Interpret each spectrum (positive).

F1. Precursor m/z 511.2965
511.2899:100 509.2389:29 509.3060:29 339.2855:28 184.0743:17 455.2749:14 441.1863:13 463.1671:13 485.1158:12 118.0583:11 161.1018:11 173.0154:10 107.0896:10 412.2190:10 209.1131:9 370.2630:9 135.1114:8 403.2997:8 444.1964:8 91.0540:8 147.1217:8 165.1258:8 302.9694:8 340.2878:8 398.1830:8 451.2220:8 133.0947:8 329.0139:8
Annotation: By mass alone: 91.0540 C7H7+. No formula scored well. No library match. Retention 5.7 min.

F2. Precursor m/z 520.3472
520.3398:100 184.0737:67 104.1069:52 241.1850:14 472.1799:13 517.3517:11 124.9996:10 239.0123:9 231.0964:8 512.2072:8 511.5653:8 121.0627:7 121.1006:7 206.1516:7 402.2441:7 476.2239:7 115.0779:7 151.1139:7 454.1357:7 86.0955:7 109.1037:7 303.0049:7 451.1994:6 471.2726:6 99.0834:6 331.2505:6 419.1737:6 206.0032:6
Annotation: By mass alone: 121.1006 C9H13+, 104.1069 C5H14NO+, 86.0955 C5H12N+. No formula scored well. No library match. Retention 5.7 min.

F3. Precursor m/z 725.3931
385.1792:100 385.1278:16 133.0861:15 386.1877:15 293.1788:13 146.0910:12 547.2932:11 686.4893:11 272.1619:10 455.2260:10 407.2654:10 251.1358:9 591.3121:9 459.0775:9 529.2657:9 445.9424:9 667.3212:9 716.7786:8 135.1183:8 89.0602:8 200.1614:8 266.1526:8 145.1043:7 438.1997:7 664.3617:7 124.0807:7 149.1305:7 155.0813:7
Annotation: By mass alone: 133.0861 C6H13O3+, 89.0602 C4H9O2+. No formula scored well. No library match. Retention 6.0 min.

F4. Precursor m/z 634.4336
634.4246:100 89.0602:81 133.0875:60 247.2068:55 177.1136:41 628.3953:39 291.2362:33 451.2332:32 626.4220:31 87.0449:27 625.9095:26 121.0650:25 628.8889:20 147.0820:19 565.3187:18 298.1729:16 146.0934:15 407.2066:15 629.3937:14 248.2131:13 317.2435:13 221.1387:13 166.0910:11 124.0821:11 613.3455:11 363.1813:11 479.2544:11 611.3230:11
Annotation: By mass alone: 121.0650 C8H9O+, 89.0602 C4H9O2+, 87.0449 C4H7O2+. No formula scored well. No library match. Retention 6.2 min.

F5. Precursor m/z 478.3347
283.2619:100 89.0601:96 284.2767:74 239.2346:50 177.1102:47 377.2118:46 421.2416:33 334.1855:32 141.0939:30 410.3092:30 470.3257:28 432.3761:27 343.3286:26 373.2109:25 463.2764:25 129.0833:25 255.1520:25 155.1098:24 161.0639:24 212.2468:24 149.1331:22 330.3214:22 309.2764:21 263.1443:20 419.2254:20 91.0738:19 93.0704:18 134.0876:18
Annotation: By mass alone: 149.1331 C11H17+, 93.0704 C7H9+, 89.0601 C4H9O2+. No formula scored well. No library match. Retention 7.4 min.

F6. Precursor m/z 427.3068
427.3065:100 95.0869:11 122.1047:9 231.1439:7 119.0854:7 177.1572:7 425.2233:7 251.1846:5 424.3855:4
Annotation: Best ion formula, uncertain: C25H39N4O2+. Retention 9.0 min.

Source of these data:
Organism or sample type: Homo sapiens
MS platform: maXis
Study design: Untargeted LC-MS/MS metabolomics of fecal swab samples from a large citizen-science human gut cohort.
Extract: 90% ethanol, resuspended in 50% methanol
Clinical group: unhealthy (not otherwise specified)
Material: feces
Project: AmericanGut3K dataset
Repository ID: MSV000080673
